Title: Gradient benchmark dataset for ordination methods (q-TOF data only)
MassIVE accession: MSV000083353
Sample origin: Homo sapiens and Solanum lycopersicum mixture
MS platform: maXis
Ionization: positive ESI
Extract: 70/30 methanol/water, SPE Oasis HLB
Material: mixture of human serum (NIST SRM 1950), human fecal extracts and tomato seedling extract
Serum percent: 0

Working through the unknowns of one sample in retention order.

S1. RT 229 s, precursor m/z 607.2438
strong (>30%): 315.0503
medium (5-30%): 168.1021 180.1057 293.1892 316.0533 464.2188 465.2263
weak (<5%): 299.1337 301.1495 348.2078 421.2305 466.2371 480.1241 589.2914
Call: Ion formula probably C36H35N2O7+. This ion alone may not settle the call.
Peaks:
168.1021: C9H14NO2+
315.0503: C16H11O7+
464.2188: C31H30NO3+

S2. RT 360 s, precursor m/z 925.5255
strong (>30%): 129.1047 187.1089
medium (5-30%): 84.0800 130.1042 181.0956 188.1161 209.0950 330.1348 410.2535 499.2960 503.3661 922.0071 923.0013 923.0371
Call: Tentatively the lipid LPE 16:1 (C21H42NO7P, [2M+Na]+). This ion alone may not settle the call.
Peaks:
84.0800: C5H10N+

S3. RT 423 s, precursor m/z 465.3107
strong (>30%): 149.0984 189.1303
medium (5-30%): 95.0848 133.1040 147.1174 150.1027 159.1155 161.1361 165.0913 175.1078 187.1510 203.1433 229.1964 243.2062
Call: Ion formula probably C29H41N2O3+. Much of the strong signal is not assigned to this ion.

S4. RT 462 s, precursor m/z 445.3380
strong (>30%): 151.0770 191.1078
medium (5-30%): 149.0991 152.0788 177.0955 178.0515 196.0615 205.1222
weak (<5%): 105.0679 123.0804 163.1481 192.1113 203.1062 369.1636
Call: C28H45O4+; most likely C28H44O4 as [M+H]+. No structure assigned. Class: Prenol lipids.
Peaks:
123.0804: C8H11O+
151.0770: C9H11O2+
191.1078: C12H15O2+
205.1222: C13H17O2+

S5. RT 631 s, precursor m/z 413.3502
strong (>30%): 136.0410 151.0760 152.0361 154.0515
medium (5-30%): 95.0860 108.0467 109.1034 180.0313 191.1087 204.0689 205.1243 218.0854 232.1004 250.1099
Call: Ion formula probably C22H45N4O3+. This spectrum alone may not be enough to confirm it.
